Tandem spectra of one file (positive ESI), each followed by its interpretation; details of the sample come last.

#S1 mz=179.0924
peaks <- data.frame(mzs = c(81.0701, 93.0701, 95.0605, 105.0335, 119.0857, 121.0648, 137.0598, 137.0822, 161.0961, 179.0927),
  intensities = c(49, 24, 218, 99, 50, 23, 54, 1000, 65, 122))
Fragments: 137.0822 C6H9N4+, 95.0605 C5H7N2+, 81.0701 C6H9+. Likely formula C8H10N4O ([M+H]+, ion C8H11N4O+). Retention 0.1 min.

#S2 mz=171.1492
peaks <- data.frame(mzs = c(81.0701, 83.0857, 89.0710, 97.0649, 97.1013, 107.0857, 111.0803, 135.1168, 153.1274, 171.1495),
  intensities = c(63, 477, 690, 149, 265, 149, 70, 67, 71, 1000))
Fragments: 97.1013 C7H13+, 97.0649 C6H9O+, 89.0710 C3H9N2O+, 83.0857 C6H11+. Likely formula C9H18N2O ([M+H]+, ion C9H19N2O+). Retention 0.1 min.
Candidates for C9H18N2O [M+H]+, with the chance of each: 3-Cyclohexyl-1,1-dimethylurea, CN(C)C(=O)NC1CCCCC1: 24%; 1-Cyclohexyl-3-ethylurea, CCNC(=O)NC1CCCCC1: 5%; other: 71%

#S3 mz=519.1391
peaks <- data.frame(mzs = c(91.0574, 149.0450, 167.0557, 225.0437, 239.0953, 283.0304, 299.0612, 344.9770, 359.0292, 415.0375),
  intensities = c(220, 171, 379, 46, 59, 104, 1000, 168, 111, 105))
Likely siloxane background ion. Retention 0.2 min.

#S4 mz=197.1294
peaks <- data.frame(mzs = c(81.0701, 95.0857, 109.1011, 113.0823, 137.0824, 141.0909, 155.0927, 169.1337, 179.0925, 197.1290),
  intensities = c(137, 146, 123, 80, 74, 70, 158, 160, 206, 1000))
Mass differences fit CO to 169.1337. Low-mass fragments fit 109.1011 C8H13+, 95.0857 C7H11+, 81.0701 C6H9+. Retention 0.1 min.

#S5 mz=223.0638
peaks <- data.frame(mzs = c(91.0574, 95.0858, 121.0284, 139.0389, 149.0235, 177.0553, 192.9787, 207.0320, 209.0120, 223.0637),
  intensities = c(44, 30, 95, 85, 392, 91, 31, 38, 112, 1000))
Probably not a sample metabolite as such: calcium adduct ion, CaC10H15O3+. Retention 0.0 min.

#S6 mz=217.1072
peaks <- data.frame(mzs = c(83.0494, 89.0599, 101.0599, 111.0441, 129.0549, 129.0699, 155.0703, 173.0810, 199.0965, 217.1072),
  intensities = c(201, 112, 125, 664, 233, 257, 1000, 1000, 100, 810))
[M+H]+ of C10H16O5; a weak lead is Lactone G (AA-DEG), O=C1CCCCC(=O)OCCOCCO1 or something close to it. Retention 0.1 min.
Candidates for C10H16O5 [M+H]+, with the chance of each: Lactone G (AA-DEG), O=C1CCCCC(=O)OCCOCCO1: 38%; other: 62%

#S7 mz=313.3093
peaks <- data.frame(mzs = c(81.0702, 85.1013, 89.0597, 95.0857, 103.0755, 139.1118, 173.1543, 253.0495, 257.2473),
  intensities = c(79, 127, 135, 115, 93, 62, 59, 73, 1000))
Likely formula C20H40O2 ([M+H]+, ion C20H41O2+). Likely class: Fatty Acyls. Retention 0.1 min.
Candidates for C20H40O2 [M+H]+, with the chance of each: Butyl palmitate, CCCCCCCCCCCCCCCC(=O)OCCCC: 6%; Isobutyl palmitate, CCCCCCCCCCCCCCCC(=O)OCC(C)C: 5%; other: 89%

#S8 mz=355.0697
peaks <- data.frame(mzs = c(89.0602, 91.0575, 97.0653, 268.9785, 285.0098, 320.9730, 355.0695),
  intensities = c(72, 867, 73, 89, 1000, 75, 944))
Likely siloxane background ion. This scan alone may not settle the call. Retention 0.2 min.

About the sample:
Species: Amycolatopsis
Instrument: Q-Exactive
Preparation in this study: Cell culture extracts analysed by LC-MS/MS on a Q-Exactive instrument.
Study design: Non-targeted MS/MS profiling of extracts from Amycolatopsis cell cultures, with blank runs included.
Material: cell culture extract
Method: Q-Exactive LC-MS/MS
Study: Amycolatopsis Extracts
Keywords: Amycolatopsis, LC-MS/MS, extracts
